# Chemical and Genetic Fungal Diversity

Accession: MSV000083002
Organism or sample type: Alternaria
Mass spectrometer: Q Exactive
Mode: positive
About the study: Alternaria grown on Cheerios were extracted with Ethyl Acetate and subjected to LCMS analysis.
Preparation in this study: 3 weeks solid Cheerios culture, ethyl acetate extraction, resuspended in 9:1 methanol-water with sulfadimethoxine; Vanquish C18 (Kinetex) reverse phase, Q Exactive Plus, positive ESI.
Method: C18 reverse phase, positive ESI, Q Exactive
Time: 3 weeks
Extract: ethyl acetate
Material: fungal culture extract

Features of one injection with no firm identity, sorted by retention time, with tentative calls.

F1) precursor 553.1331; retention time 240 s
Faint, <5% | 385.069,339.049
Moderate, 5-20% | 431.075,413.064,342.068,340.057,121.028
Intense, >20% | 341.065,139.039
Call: Ion formula probably C26H26NaO12+. This scan alone may not settle the call. (p = 0.59).
Fragment ions: 121.028 C7H5O2+ | 139.039 C7H7O3+ | 340.057 C18H12O7+• | 341.065 C18H13O7+ | 385.069 C23H13O6+ | 413.064 C24H13O7+ | 431.075 C24H15O8+

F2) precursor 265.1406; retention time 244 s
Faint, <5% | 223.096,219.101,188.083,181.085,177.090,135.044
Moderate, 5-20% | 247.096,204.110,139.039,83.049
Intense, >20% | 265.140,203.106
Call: Ion formula C13H22NaO4+; adduct and structure open. This ion alone may not settle the call.

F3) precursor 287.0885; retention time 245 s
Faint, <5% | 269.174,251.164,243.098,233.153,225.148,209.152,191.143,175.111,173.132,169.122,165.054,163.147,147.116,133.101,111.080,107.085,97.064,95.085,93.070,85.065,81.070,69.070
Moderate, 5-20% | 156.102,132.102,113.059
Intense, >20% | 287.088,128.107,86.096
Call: By mass alone: 156.102 C8H14NO2+, 147.116 C11H15+, 133.101 C10H13+, 132.102 C6H14NO2+, 128.107 C7H14NO+, 113.059 C6H9O2+, 93.070 C7H9+, 86.096 C5H12N+. Often a marker: 86.096 (leucine or isoleucine immonium); isomers are possible. No formula scored well. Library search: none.

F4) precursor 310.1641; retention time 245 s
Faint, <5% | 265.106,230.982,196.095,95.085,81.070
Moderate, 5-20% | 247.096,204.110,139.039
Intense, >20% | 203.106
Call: C16H24NO5+; most likely C16H20O5 as [M+NH4]+. No structure assigned. (p = 0.84).
Fragment ions: 139.039 C7H7O3+ | 203.106 C13H15O2+ | 247.096 C14H15O4+ loss of C2H9NO

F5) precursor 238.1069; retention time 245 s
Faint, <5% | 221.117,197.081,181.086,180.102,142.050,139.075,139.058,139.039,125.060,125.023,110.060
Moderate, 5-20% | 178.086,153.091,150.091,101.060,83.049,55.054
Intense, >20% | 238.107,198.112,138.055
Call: C12H16NO4+; most likely C12H16NO4 as [M]+. No structure assigned. (p = 0.79).
Fragment ions: 55.054 C4H7+ | 83.049 C5H7O+ | 101.060 C5H9O2+ | 138.055 C7H8NO2+ | 150.091 C9H12NO+ loss of C3H4O3 | 153.091 C9H13O2+ loss of C3H3NO2 | 178.086 C10H12NO2+ loss of C2H4O2 | 181.086 C10H13O3+ loss of C2H3NO | 238.107 C12H16NO4+ (precursor)
Candidates for C12H16NO4 [M]+, with the chance of each: COC(=O)c1ccc[n+](CCCCC(=O)O)c1 (in silico) (0.12) | something else (0.88)

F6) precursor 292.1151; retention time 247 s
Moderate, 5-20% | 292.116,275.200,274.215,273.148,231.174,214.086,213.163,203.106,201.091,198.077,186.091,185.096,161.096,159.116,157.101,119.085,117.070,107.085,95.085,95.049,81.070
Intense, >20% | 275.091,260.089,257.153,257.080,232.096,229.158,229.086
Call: C13H19NNaO5+; most likely C13H19NO5 as [M+Na]+. No structure assigned.

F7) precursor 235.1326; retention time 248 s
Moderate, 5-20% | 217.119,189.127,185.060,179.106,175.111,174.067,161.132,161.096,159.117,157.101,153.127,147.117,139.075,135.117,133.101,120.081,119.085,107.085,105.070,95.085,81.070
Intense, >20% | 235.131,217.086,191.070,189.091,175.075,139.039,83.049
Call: Mass differences fit CH2O2 to 189.127, C2H6O to 189.091, C2H4O2 to 175.111, C2H2O3 to 161.132. By mass alone: 161.132 C12H17+, 159.117 C12H15+, 157.101 C12H13+, 153.127 C10H17O+, 147.117 C11H15+, 139.039 C7H7O3+, 135.117 C10H15+, 133.101 C10H13+, 119.085 C9H11+, 107.085 C8H11+, 105.070 C8H9+, 95.085 C7H11+, 83.049 C5H7O+, 81.070 C6H9+. No formula scored well. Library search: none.

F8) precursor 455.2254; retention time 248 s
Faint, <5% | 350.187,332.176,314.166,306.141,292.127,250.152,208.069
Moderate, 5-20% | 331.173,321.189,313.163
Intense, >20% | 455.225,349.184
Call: [M+Na]+ of C22H32N4O5; a weak lead is CC(C)CC1NC(=O)C(C)N(C)C(=O)CNC(=O)C(C(O)c2ccccc2)N(C)C1=O or something close to it. (p = 0.52).
Fragment ions: 292.127 C12H19N3NaO4+ | 306.141 C13H21N3NaO4+ | 313.163 C15H22N4NaO2+ | 321.189 C14H26N4NaO3+ | 331.173 C15H24N4NaO3+ | 349.184 C15H26N4NaO4+ | 455.225 C22H32N4NaO5+ (precursor)
Candidates for C22H32N4O5 [M+Na]+, with the chance of each: CC(C)CC1NC(=O)C(C)N(C)C(=O)CNC(=O)C(C(O)c2ccccc2)N(C)C1=O (0.52) | something else (0.48)

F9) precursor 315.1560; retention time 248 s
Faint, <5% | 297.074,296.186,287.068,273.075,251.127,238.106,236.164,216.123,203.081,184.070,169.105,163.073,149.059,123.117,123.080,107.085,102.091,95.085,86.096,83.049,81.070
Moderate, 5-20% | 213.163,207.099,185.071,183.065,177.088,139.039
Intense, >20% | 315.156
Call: By mass alone: 139.039 C7H7O3+, 123.117 C9H15+, 123.080 C8H11O+, 107.085 C8H11+, 102.091 C5H12NO+, 95.085 C7H11+, 86.096 C5H12N+, 83.049 C5H7O+, 81.070 C6H9+. No formula scored well. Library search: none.

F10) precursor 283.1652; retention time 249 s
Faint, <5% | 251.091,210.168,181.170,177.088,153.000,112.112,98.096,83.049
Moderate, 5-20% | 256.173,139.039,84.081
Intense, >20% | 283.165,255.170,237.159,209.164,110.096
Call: C14H23N2O4+; most likely C14H22N2O4 as [M+H]+. No structure assigned. (p = 0.84).
Fragment ions: 83.049 C5H7O+ | 84.081 C5H10N+ | 98.096 C6H12N+ | 110.096 C7H12N+ | 139.039 C7H7O3+ | 181.170 C11H21N2+ | 209.164 C12H21N2O+ loss of C2H2O3 | 237.159 C13H21N2O2+ loss of CH2O2 | 255.170 C13H23N2O3+ loss of CO | 283.165 C14H23N2O4+ (precursor)

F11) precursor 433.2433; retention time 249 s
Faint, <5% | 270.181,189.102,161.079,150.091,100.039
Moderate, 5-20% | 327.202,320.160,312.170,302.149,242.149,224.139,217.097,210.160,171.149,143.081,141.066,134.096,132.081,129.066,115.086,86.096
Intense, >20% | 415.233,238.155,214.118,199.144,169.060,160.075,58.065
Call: [M+H]+ of C22H32N4O5; a weak lead is CC(C)CC1NC(=O)C(C)N(C)C(=O)CNC(=O)C(C(O)c2ccccc2)N(C)C1=O or something close to it. (p = 0.66).
Fragment ions: 58.065 C3H8N+ | 86.096 C5H12N+ | 100.039 C4H6NO2+ | 115.086 C5H11N2O+ | 129.066 C5H9N2O2+ | 132.081 C9H10N+ | 134.096 C9H12N+ | 141.066 C6H9N2O2+ | 143.081 C6H11N2O2+ | 150.091 C9H12NO+ | 160.075 C10H10NO+ | 169.060 C7H9N2O3+ | 171.149 C9H19N2O+ | 189.102 C11H13N2O+ | 199.144 C10H19N2O2+ | 210.160 C11H20N3O+ | 214.118 C9H16N3O3+ | 217.097 C12H13N2O2+ | 224.139 C11H18N3O2+ | 238.155 C12H20N3O2+ | 242.149 C11H20N3O3+ | 270.181 C13H24N3O3+ | 302.149 C16H20N3O3+ | 312.170 C18H22N3O2+ | 320.160 C16H22N3O4+ | 327.202 C15H27N4O4+ | 415.233 C22H31N4O4+ loss of H2O
Candidates for C22H32N4O5 [M+H]+, with the chance of each: CC(C)CC1NC(=O)C(C)N(C)C(=O)CNC(=O)C(C(O)c2ccccc2)N(C)C1=O (0.66) | something else (0.34)

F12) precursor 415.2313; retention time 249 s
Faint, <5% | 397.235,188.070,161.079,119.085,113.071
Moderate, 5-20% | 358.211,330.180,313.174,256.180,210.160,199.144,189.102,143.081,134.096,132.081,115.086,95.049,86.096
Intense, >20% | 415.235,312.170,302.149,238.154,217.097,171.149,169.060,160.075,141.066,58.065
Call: [M+H]+ of C22H30N4O4; a weak lead is Tentoxin, CC(C)CC1NC(=O)C(C)N(C)C(=O)CNC(=O)C(=Cc2ccccc2)N(C)C1=O or something close to it. Class: Carboxylic acids and derivatives. (p = 0.67).
Fragment ions: 58.065 C3H8N+ | 86.096 C5H12N+ | 95.049 C6H7O+ | 115.086 C5H11N2O+ | 132.081 C9H10N+ | 134.096 C9H12N+ | 141.066 C6H9N2O2+ | 143.081 C6H11N2O2+ | 160.075 C10H10NO+ | 169.060 C7H9N2O3+ | 171.149 C9H19N2O+ | 188.070 C11H10NO2+ | 189.102 C11H13N2O+ | 199.144 C10H19N2O2+ | 210.160 C11H20N3O+ | 217.097 C12H13N2O2+ | 238.154 C12H20N3O2+ | 256.180 C16H22N3+ | 302.149 C16H20N3O3+ | 312.170 C18H22N3O2+ | 330.180 C18H24N3O3+ loss of C4H7NO | 358.211 C20H28N3O3+ loss of C2H3NO | 415.235 C22H31N4O4+ (precursor)
Candidates for C22H30N4O4 [M+H]+, with the chance of each: Tentoxin, CC(C)CC1NC(=O)C(C)N(C)C(=O)CNC(=O)C(=Cc2ccccc2)N(C)C1=O (0.67) | something else (0.33)

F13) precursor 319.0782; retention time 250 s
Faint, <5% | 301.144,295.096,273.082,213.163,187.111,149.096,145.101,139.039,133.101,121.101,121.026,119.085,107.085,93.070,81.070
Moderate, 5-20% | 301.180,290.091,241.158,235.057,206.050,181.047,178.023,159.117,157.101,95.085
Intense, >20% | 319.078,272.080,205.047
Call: Ion formula probably C14H16NaO7+. (p = 0.63).
Fragment ions: 81.070 C6H9+ | 93.070 C7H9+ | 95.085 C7H11+ | 107.085 C8H11+ | 119.085 C9H11+ | 121.026 C5H6NaO2+ | 145.101 C11H13+ | 157.101 C12H13+ | 181.047 C7H10NaO4+ | 205.047 C9H10NaO4+ | 235.057 C10H12NaO5+ loss of C4H4O2 | 319.078 C14H16NaO7+ (precursor)

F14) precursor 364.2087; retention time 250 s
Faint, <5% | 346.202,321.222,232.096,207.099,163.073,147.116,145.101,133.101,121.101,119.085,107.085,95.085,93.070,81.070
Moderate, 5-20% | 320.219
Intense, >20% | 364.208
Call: Ion formula probably C18H31NNaO5+. (p = 0.66).
Fragment ions: 81.070 C6H9+ | 93.070 C7H9+ | 95.085 C7H11+ | 107.085 C8H11+ | 119.085 C9H11+ | 133.101 C10H13+ | 145.101 C11H13+ | 147.116 C11H15+ | 163.073 C8H12NaO2+ | 207.099 C10H16NaO3+ | 320.219 C17H31NNaO3+ loss of CO2 | 364.208 C18H31NNaO5+ (precursor)

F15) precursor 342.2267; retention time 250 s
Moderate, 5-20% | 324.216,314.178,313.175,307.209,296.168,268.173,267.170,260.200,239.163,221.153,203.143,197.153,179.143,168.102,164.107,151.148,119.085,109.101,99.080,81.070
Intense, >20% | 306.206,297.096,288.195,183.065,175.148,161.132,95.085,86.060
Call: C18H32NO5+; most likely C18H31NO5 as [M+H]+. No structure assigned. (p = 0.80).
Fragment ions: 81.070 C6H9+ | 86.060 C4H8NO+ | 95.085 C7H11+ | 99.080 C6H11O+ | 109.101 C8H13+ | 119.085 C9H11+ | 151.148 C11H19+ | 161.132 C12H17+ | 164.107 C10H14NO+ | 168.102 C9H14NO2+ | 175.148 C13H19+ | 179.143 C12H19O+ | 183.065 C9H11O4+ | 197.153 C12H21O2+ | 221.153 C14H21O2+ | 239.163 C14H23O3+ | 260.200 C17H26NO+ loss of CH6O4 | 288.195 C18H26NO2+ loss of 3 H2O | 306.206 C18H28NO3+ loss of 2 H2O | 324.216 C18H30NO4+ loss of H2O

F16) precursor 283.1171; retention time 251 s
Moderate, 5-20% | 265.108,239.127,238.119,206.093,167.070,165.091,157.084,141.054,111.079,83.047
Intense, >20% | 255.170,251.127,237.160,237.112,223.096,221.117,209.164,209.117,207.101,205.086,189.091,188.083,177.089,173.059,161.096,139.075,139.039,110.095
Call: C14H19O6+; most likely C14H18O6 as [M+H]+. No structure assigned. (p = 0.89).
Fragment ions: 139.039 C7H7O3+ | 139.075 C8H11O2+ | 141.054 C7H9O3+ | 161.096 C11H13O+ | 165.091 C10H13O2+ | 167.070 C9H11O3+ | 173.059 C11H9O2+ | 188.083 C12H12O2+• | 189.091 C12H13O2+ loss of C2H6O4 | 205.086 C12H13O3+ loss of C2H6O3 | 206.093 C12H14O3+• | 207.101 C12H15O3+ loss of C2H4O3 | 209.117 C12H17O3+ loss of C2H2O3 | 221.117 C13H17O3+ loss of CH2O3 | 223.096 C12H15O4+ loss of C2H4O2 | 237.112 C13H17O4+ loss of CH2O2 | 238.119 C13H18O4+• | 239.127 C13H19O4+ loss of CO2 | 265.108 C14H17O5+ loss of H2O

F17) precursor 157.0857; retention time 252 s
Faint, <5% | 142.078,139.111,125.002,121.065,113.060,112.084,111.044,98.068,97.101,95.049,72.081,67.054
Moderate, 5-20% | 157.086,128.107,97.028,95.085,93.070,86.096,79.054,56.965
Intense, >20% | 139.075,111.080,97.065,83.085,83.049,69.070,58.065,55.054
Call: C8H13O3+; most likely C8H12O3 as [M+H]+. No structure assigned. (p = 0.86).
Fragment ions: 55.054 C4H7+ | 67.054 C5H7+ loss of C3H6O3 | 69.070 C5H9+ loss of C3H4O3 | 79.054 C6H7+ loss of C2H6O3 | 83.049 C5H7O+ loss of C3H6O2 | 83.085 C6H11+ loss of C2H2O3 | 93.070 C7H9+ loss of CH2O2 + H2O | 95.049 C6H7O+ loss of C2H6O2 | 95.085 C7H11+ loss of CH2O3 | 97.028 C5H5O2+ loss of C3H8O | 97.065 C6H9O+ loss of C2H4O2 | 111.044 C6H7O2+ loss of C2H6O | 111.080 C7H11O+ loss of CH2O2 | 139.075 C8H11O2+ loss of H2O | 157.086 C8H13O3+ (precursor)
Candidates for C8H12O3 [M+H]+, with the chance of each: 6-(2-oxopropyl)oxan-2-one, CC(=O)CC1CCCC(=O)O1 (0.07) | 5-butanoyloxolan-2-one, CCCC(=O)C1CCC(=O)O1 (0.07) | 3-(3-oxobutyl)oxolan-2-one, CC(=O)CCC1CCOC1=O (0.04) | something else (0.82)

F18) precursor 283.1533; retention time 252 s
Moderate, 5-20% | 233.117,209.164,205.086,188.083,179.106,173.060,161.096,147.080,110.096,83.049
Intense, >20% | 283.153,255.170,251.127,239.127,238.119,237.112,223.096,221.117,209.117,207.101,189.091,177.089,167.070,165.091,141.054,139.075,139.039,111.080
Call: Likely calcium adduct ion: CaC9H27N2O5+. (p = 0.60)

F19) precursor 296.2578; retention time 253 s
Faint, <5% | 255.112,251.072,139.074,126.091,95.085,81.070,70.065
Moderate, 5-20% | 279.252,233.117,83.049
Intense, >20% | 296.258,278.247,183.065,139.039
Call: Ion formula C18H34NO2+; adduct and structure open.
